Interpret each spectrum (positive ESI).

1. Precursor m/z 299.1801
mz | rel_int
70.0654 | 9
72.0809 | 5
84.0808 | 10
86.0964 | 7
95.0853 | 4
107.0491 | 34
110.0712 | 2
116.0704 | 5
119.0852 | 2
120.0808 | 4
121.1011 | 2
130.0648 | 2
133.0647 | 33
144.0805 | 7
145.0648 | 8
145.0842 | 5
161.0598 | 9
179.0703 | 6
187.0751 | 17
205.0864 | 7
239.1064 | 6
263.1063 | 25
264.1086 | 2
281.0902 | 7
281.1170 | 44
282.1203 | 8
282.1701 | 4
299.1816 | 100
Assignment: Low-mass fragments fit 116.0704 C5H10NO2+, 95.0853 C7H11+, 86.0964 C5H12N+, 84.0808 C5H10N+, 72.0809 C4H10N+, 70.0654 C4H8N+. RT 166 s.

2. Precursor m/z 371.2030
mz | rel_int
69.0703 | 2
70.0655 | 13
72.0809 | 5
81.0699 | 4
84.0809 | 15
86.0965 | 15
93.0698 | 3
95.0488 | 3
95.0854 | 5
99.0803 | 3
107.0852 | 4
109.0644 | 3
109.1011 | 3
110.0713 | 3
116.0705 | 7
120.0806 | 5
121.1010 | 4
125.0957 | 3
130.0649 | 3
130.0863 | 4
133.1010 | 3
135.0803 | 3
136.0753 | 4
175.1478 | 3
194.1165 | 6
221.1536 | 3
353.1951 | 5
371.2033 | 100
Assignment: Low-mass fragments fit 133.1010 C10H13+, 130.0649 C9H8N+, 121.1010 C9H13+, 116.0705 C5H10NO2+, 109.1011 C8H13+, 107.0852 C8H11+, 95.0854 C7H11+, 93.0698 C7H9+, 86.0965 C5H12N+, 84.0809 C5H10N+, 81.0699 C6H9+, 72.0809 C4H10N+, 70.0655 C4H8N+, 69.0703 C5H9+. RT 172 s.

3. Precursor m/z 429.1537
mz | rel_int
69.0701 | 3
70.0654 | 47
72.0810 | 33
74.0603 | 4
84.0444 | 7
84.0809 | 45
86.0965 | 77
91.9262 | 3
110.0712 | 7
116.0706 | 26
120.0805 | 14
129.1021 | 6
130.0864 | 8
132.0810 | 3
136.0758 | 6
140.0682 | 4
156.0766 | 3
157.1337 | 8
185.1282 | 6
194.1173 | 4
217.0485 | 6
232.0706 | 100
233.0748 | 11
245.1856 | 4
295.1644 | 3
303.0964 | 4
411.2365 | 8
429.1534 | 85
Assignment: Low-mass fragments fit 116.0706 C5H10NO2+, 86.0965 C5H12N+, 84.0809 C5H10N+, 84.0444 C4H6NO+, 72.0810 C4H10N+, 70.0654 C4H8N+. RT 167 s.

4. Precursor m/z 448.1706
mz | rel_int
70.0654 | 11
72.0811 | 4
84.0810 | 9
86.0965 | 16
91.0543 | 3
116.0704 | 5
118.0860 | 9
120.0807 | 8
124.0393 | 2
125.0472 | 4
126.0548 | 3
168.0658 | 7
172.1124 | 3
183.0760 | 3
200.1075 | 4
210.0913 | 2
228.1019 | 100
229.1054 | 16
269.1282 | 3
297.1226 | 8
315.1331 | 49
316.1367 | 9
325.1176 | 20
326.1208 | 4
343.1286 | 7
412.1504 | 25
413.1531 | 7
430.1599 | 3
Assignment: Tentative composition C24H27NNaO6+. This ion alone may not settle the call. RT 172 s.
Annotated peaks: 343.1286 C21H20NaO3+; 325.1176 C21H18NaO2+; 315.1331 C20H20NaO2+; 297.1226 C20H18NaO+; 228.1019 C14H14NO2+; 200.1075 C13H14NO+; 168.0658 C8H10NO3+; 118.0860 C5H12NO2+; 116.0704 C5H10NO2+; 86.0965 C5H12N+; 84.0810 C5H10N+; 72.0811 C4H10N+; 70.0654 C4H8N+

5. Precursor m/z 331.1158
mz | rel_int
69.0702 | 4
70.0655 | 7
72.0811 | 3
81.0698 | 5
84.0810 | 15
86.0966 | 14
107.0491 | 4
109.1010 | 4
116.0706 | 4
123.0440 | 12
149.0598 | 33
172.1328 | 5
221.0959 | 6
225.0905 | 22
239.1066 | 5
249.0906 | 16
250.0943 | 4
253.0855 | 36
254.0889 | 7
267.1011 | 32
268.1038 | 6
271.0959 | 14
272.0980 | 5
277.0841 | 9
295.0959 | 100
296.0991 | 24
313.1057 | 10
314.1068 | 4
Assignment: Losses from the precursor: 2 H2O to 295.0959, C2H4O2 to 271.0959, CH2O2 + H2O to 267.1011. Low-mass fragments fit 86.0966 C5H12N+, 84.0810 C5H10N+, 70.0655 C4H8N+. RT 169 s.

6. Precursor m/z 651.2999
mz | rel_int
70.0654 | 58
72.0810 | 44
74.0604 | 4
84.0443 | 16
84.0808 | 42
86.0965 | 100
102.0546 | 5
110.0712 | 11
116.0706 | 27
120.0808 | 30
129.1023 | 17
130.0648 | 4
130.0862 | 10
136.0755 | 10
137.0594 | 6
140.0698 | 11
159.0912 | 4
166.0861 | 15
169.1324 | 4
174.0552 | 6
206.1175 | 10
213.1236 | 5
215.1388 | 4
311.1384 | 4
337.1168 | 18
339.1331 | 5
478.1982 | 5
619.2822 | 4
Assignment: Ion C34H43N4O9+, likely [M+H]+ of C34H42N4O9; structure open. RT 173 s.
Annotated peaks: 339.1331 C19H19N2O4+; 337.1168 C19H17N2O4+; 311.1384 C18H19N2O3+; 215.1388 C10H19N2O3+; 213.1236 C10H17N2O3+; 206.1175 C12H16NO2+; 174.0552 C10H8NO2+; 166.0861 C9H12NO2+; 159.0912 C10H11N2+; 140.0698 C7H10NO2+; 137.0594 C8H9O2+; 136.0755 C8H10NO+; 130.0648 C9H8N+; 129.1023 C6H13N2O+; 116.0706 C5H10NO2+; 110.0712 C5H8N3+; 102.0546 C4H8NO2+; 86.0965 C5H12N+; 84.0808 C5H10N+; 84.0443 C4H6NO+; 74.0604 C3H8NO+; 72.0810 C4H10N+; 70.0654 C4H8N+

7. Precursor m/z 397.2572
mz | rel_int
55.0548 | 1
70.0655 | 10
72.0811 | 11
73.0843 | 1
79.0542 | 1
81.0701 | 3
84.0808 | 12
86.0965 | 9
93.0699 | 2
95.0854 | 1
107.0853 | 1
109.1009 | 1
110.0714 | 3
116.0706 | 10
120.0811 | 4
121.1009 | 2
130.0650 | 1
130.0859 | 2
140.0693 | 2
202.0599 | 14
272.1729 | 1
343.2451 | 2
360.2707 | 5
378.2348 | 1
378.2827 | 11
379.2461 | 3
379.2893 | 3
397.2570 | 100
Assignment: Losses from the precursor: H2O to 379.2461. Low-mass fragments fit 130.0650 C9H8N+, 121.1009 C9H13+, 116.0706 C5H10NO2+, 109.1009 C8H13+, 107.0853 C8H11+, 95.0854 C7H11+, 93.0699 C7H9+, 86.0965 C5H12N+, 84.0808 C5H10N+, 81.0701 C6H9+, 79.0542 C6H7+, 72.0811 C4H10N+, 70.0655 C4H8N+, 55.0548 C4H7+. RT 171 s.

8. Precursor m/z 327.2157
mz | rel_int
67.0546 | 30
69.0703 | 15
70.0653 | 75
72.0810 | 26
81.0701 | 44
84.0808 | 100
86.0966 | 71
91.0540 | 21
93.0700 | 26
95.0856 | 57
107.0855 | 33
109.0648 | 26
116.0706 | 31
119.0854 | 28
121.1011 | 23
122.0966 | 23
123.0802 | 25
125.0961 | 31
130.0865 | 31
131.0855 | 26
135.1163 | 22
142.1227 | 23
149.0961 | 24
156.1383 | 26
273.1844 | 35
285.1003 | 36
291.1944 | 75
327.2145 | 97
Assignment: Losses from the precursor: 2 H2O to 291.1944, 3 H2O to 273.1844. Low-mass fragments fit 135.1163 C10H15+, 131.0855 C10H11+, 122.0966 C8H12N+, 121.1011 C9H13+, 119.0854 C9H11+, 116.0706 C5H10NO2+, 107.0855 C8H11+, 95.0856 C7H11+, 93.0700 C7H9+, 91.0540 C7H7+, 86.0966 C5H12N+, 84.0808 C5H10N+, 81.0701 C6H9+, 72.0810 C4H10N+, 70.0653 C4H8N+, 69.0703 C5H9+, 67.0546 C5H7+. RT 169 s.

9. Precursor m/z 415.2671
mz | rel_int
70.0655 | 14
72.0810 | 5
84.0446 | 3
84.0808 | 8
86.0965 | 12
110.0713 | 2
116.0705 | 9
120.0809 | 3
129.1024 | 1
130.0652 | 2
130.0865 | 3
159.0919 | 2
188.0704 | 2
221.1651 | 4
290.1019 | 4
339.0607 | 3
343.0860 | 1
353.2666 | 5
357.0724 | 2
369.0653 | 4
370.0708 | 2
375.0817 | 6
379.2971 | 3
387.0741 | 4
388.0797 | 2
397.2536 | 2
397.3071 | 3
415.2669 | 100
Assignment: Low-mass fragments fit 130.0652 C9H8N+, 116.0705 C5H10NO2+, 86.0965 C5H12N+, 84.0808 C5H10N+, 84.0446 C4H6NO+, 72.0810 C4H10N+, 70.0655 C4H8N+. RT 171 s.

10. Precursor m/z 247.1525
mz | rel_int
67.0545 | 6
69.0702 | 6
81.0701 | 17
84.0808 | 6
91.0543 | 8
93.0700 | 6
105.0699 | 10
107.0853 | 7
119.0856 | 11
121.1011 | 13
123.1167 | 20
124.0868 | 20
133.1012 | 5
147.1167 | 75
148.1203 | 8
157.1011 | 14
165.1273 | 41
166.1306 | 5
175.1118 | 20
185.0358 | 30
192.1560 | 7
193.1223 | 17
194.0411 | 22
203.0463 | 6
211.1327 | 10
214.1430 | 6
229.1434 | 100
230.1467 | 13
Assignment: Ion C12H23O5+, likely [M+H]+ of C12H22O5; structure open. RT 169 s.
Annotated peaks: 229.1434 C12H21O4+ (H2O lost); 211.1327 C12H19O3+ (2 H2O lost); 193.1223 C12H17O2+ (3 H2O lost); 175.1118 C12H15O+ (H8O4 lost); 165.1273 C11H17O+ (CH6O4 lost); 157.1011 C12H13+ (H10O5 lost); 147.1167 C11H15+; 133.1012 C10H13+; 123.1167 C9H15+; 121.1011 C9H13+; 119.0856 C9H11+; 107.0853 C8H11+; 105.0699 C8H9+; 93.0700 C7H9+; 91.0543 C7H7+; 81.0701 C6H9+; 69.0702 C5H9+; 67.0545 C5H7+

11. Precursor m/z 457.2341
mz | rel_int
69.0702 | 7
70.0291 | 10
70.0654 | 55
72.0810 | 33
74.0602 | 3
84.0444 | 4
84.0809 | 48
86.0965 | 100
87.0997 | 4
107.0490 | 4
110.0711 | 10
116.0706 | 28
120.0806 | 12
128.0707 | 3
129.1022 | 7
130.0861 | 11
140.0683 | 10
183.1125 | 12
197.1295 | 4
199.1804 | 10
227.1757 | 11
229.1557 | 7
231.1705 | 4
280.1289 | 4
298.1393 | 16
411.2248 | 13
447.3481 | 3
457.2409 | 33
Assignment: Formula candidates: C25H33N2O6+ (score 0.51, explains 90%). If right, neutral C25H32N2O6, [M+H]+. If C25H33N2O6+: fragments: 411.2248 C24H31N2O4+, 229.1557 C11H21N2O3+, 227.1757 C12H23N2O2+, 199.1804 C11H23N2O+, 183.1125 C9H15N2O2+, 129.1022 C6H13N2O+, 116.0706 C5H10NO2+, 86.0965 C5H12N+, 84.0809 C5H10N+, 72.0810 C4H10N+, 70.0654 C4H8N+, 70.0291 C3H4NO+, 69.0702 C5H9+. RT 168 s.

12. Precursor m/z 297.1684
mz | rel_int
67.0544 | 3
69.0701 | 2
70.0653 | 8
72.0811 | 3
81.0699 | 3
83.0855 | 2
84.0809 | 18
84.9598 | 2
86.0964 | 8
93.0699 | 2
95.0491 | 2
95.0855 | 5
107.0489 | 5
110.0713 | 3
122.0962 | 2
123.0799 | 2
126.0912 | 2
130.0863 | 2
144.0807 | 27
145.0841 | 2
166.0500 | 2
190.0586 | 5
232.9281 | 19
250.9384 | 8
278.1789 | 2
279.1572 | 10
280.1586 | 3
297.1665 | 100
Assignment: Losses from the precursor: H2O to 279.1572. Low-mass fragments fit 144.0807 C10H10N+, 122.0962 C8H12N+, 95.0855 C7H11+, 93.0699 C7H9+, 86.0964 C5H12N+, 84.0809 C5H10N+, 83.0855 C6H11+, 81.0699 C6H9+, 72.0811 C4H10N+, 70.0653 C4H8N+, 69.0701 C5H9+, 67.0544 C5H7+. RT 168 s.

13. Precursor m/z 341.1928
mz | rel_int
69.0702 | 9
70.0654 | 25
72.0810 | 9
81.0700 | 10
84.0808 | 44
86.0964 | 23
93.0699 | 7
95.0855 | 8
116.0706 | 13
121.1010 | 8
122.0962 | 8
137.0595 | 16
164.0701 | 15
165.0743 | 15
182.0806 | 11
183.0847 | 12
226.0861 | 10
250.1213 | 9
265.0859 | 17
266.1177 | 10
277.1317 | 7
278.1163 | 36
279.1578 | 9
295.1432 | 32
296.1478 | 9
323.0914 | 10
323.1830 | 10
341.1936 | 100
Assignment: Losses from the precursor: H2O to 323.1830. Low-mass fragments fit 122.0962 C8H12N+, 121.1010 C9H13+, 116.0706 C5H10NO2+, 95.0855 C7H11+, 93.0699 C7H9+, 86.0964 C5H12N+, 84.0808 C5H10N+, 81.0700 C6H9+, 72.0810 C4H10N+, 70.0654 C4H8N+, 69.0702 C5H9+. RT 167 s.

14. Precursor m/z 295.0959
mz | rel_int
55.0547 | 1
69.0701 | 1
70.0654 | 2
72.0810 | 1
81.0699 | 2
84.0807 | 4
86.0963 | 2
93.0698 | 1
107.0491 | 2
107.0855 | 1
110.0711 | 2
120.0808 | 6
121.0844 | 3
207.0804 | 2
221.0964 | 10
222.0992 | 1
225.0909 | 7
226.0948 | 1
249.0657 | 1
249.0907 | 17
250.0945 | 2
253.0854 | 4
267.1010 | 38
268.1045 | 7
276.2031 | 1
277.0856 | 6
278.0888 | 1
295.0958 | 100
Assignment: Losses from the precursor: H2O to 277.0856, CO to 267.1010, CH2O2 to 249.0907, C2H2O3 to 221.0964. Low-mass fragments fit 86.0963 C5H12N+, 84.0807 C5H10N+. RT 170 s.

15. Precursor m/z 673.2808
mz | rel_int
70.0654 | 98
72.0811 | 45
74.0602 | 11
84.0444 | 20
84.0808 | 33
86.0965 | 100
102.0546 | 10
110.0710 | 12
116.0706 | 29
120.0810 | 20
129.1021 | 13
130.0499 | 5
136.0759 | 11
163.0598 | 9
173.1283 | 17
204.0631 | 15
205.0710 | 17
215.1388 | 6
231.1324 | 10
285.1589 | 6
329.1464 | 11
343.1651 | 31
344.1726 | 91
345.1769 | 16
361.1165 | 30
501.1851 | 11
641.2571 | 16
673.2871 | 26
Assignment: Tentative composition C34H42N4NaO9+. A better scan would help confirm this. RT 170 s.
Annotated peaks: 673.2871 precursor; 641.2571 C33H38N4NaO8+ (CH4O lost); 204.0631 C9H11NNaO3+; 173.1283 C8H17N2O2+; 136.0759 C8H10NO+; 130.0499 C5H8NO3+; 129.1021 C6H13N2O+; 116.0706 C5H10NO2+; 110.0710 C5H8N3+; 102.0546 C4H8NO2+; 86.0965 C5H12N+; 84.0808 C5H10N+; 84.0444 C4H6NO+; 74.0602 C3H8NO+; 72.0811 C4H10N+; 70.0654 C4H8N+

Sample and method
Species: Mus musculus
MS platform: Q Exactive
Method: C18 UHPLC, Q Exactive, positive mode
Material: feces
Strain: C57BL/6N
Data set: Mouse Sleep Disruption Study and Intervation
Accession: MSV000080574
